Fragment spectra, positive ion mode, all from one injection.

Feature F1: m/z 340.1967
+++ (> 25 %): m/z 155.070 [C8H11O3+], 173.081 [C8H13O4+], 305.159 [C14H25O7+ (H2O + NH3 lost)]
++ (5–25 %): m/z 89.060 [C4H9O2+], 101.060 [C5H9O2+], 111.044 [C6H7O2+], 133.086 [C6H13O3+], 195.123 [C8H19O5+], 217.106
+ (≤ 5 %): m/z 85.065, 99.044 [C5H7O2+], 114.091, 129.054 [C6H9O3+], 174.084
Call: Tentatively O=C(O)CCCCC(=O)OCCOCCOCCOCCO or a related isomer (C14H26O8, [M+NH4]+). Confidence 0.52. Elutes at 3.0 min.
Chance of each structure for C14H26O8 [M+NH4]+: O=C(O)CCCCC(=O)OCCOCCOCCOCCO: 0.27; bis[2-(2-hydroxyethoxy)ethyl] hexanedioate, O=C(CCCCC(=O)OCCOCCO)OCCOCCO: 0.06; other: 0.67

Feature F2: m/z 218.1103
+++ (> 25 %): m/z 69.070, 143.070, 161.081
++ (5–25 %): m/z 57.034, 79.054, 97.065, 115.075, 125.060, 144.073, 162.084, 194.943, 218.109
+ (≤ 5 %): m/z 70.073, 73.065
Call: Best ion formula, uncertain: C10H17O5+. What was isolated is the M+1 isotope of that ion. Confidence 0.63. Elutes at 2.1 min.

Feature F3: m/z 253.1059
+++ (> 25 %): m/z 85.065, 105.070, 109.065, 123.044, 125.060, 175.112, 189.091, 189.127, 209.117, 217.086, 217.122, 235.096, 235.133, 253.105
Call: Precursor loses H2O to 235.096, 2 H2O to 217.086, CO2 to 209.117, CH2O2 + H2O to 189.091. By mass alone: 125.060 C7H9O2+, 123.044 C7H7O2+, 109.065 C7H9O+, 105.070 C8H9+, 85.065 C5H9O+. Elutes at 3.1 min.

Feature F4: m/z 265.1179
+++ (> 25 %): m/z 130.050 [C5H8NO3+]
++ (5–25 %): m/z 84.044 [C4H6NO+], 87.044 [C4H7O2+], 91.054 [C7H7+ benzyl/tropylium], 95.049 [C6H7O+], 99.044 [C5H7O2+], 129.066 [C5H9N2O2+], 135.080 [C9H11O+], 136.076 [C8H10NO+], 137.060 [C8H9O2+], 147.077 [C5H11N2O3+], 205.083, 223.094, 242.040
Call: [M+H]+ of C13H16N2O4, probably Phenylacetylglutamine, NC(=O)CCC(NC(=O)Cc1ccccc1)C(=O)O. Confidence 0.78. Elutes at 1.2 min.
Chance of each structure for C13H16N2O4 [M+H]+: Phenylacetylglutamine, NC(=O)CCC(NC(=O)Cc1ccccc1)C(=O)O: 0.78; other: 0.22

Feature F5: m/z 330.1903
+++ (> 25 %): m/z 228.159 [C12H22NO3+]
++ (5–25 %): m/z 86.096 [C5H12N+], 89.060 [C4H9O2+], 95.049 [C6H7O+], 97.065 [C6H9O+], 99.044 [C5H7O2+], 101.060 [C5H9O2+], 109.065 [C7H9O+], 123.081 [C8H11O+], 125.060 [C7H9O2+], 217.104, 251.126, 267.121 [C14H19O5+ (C2H9NO lost)], 330.192 [C16H28NO6+ precursor]
Call: Best ion formula, uncertain: C16H28NO6+. Confidence 0.83. Elutes at 2.5 min.

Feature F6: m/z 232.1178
+++ (> 25 %): m/z 72.081 [C4H10N+], 85.028 [C4H5O2+], 86.060 [C4H8NO+], 97.065 [C6H9O+], 139.075 [C8H11O2+ (C2H7NO3 lost)], 165.050, 191.029, 209.040
++ (5–25 %): m/z 86.096 [C5H12N+], 99.044 [C5H7O2+], 100.076 [C5H10NO+], 111.044 [C6H7O2+], 214.107 [C10H16NO4+ (H2O lost)], 215.090
Call: Ion C10H18NO5+, likely [M+H]+ of C10H17NO5; structure open. Confidence 0.87. Elutes at 0.7 min.

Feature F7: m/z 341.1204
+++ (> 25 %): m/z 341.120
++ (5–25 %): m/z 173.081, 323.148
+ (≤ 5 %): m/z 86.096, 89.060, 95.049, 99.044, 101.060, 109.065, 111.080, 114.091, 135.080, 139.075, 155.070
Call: By mass alone: 173.081 C8H13O4+, 155.070 C8H11O3+, 135.080 C9H11O+, 114.091 C6H12NO+, 111.080 C7H11O+, 109.065 C7H9O+, 101.060 C5H9O2+, 99.044 C5H7O2+, 95.049 C6H7O+, 89.060 C4H9O2+, 86.096 C5H12N+. Elutes at 3.1 min.

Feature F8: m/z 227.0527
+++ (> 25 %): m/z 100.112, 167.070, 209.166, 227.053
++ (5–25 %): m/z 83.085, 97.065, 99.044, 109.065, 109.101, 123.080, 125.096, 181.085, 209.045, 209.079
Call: By mass alone: 99.044 C5H7O2+, 97.065 C6H9O+. Elutes at 1.5 min.

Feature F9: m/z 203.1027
+++ (> 25 %): m/z 61.040, 139.075, 142.086 [C7H12NO2+ (CH3NO2 lost)], 167.070
++ (5–25 %): m/z 69.070 [C5H9+], 83.085 [C6H11+], 93.070 [C7H9+], 96.081 [C6H10N+], 111.080 [C7H11O+ (CH4N2O3 lost)], 124.076 [C7H10NO+ (CH5NO3 lost)], 125.060 [C7H9O2+ (CH6N2O2 lost)], 139.982, 143.070 [C7H11O3+ (CH4N2O lost)], 156.138
Call: Ion C8H15N2O4+, likely [M+H]+ of C8H14N2O4; structure open. Confidence 0.78. Elutes at 1.5 min.

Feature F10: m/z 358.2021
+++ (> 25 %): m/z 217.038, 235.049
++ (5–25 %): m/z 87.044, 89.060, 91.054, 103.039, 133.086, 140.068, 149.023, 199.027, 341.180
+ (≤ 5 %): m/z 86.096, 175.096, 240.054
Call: By mass alone: 133.086 C6H13O3+, 103.039 C4H7O3+, 91.054 C7H7+, 89.060 C4H9O2+, 87.044 C4H7O2+. Elutes at 1.7 min.

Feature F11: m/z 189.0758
+++ (> 25 %): m/z 87.044 [C4H7O2+], 115.039 [C5H7O3+ (C3H6O2 lost)], 149.023, 189.075 [C8H13O5+ precursor]
++ (5–25 %): m/z 57.034 [C3H5O+], 97.101, 125.096, 133.049 [C5H9O4+ (C3H4O lost)], 143.070 [C7H11O3+ (CH2O2 lost)], 161.096, 166.029, 170.117, 171.117, 184.028
Call: Best ion formula, uncertain: C8H13O5+. This spectrum alone may not be enough to confirm it. Confidence 0.81. Elutes at 3.0 min.

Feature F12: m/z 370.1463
+++ (> 25 %): m/z 370.148 [C15H25NNaO8+ precursor]
++ (5–25 %): m/z 89.060 [C4H9O2+], 133.086 [C6H13O3+], 159.065 [C7H11O4+], 168.063 [C6H11NNaO3+], 268.190
+ (≤ 5 %): m/z 86.096 [C5H12N+], 87.044 [C4H7O2+], 99.044 [C5H7O2+], 203.091 [C9H15O5+], 215.076 [C6H15O8+], 233.087, 335.173, 351.215
Call: Ion C15H25NNaO8+, likely [M+Na]+ of C15H25NO8; structure open. Another ion of the same compound would help confirm this. Confidence 0.79. Elutes at 2.9 min.

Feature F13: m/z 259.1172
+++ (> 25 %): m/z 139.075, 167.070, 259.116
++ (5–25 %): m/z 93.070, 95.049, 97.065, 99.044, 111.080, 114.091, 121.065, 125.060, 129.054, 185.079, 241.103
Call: Precursor loses C6H10O5 to 97.065. By mass alone: 129.054 C6H9O3+, 125.060 C7H9O2+, 121.065 C8H9O+, 114.091 C6H12NO+, 111.080 C7H11O+, 99.044 C5H7O2+, 97.065 C6H9O+, 95.049 C6H7O+, 93.070 C7H9+. Elutes at 1.3 min.

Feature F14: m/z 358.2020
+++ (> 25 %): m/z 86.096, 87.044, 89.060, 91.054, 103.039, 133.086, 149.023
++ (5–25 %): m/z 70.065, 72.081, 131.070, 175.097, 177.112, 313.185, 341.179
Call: By mass alone: 133.086 C6H13O3+, 131.070 C6H11O3+, 103.039 C4H7O3+, 91.054 C7H7+, 89.060 C4H9O2+, 87.044 C4H7O2+, 86.096 C5H12N+, 72.081 C4H10N+, 70.065 C4H8N+. Elutes at 1.1 min.

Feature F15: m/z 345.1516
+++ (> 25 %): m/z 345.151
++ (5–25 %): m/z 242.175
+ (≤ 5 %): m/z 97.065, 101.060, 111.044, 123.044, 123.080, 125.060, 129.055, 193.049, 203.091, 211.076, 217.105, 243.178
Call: Best ion formula, uncertain: C14H26NaO8+. Another ion of the same compound would help confirm this. Elutes at 3.0 min.

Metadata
Source given for the study: built environment
MS platform: Q Exactive
Study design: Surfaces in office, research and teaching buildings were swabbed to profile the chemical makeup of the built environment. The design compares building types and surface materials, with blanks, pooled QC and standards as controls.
Method: C18 positive ESI Q Exactive Plus
Setting: office building
Material: metal surface swab
Extract: 50% ethanol
Surface location: stair_handrail
Title: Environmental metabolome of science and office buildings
Tags: built environment
Accession: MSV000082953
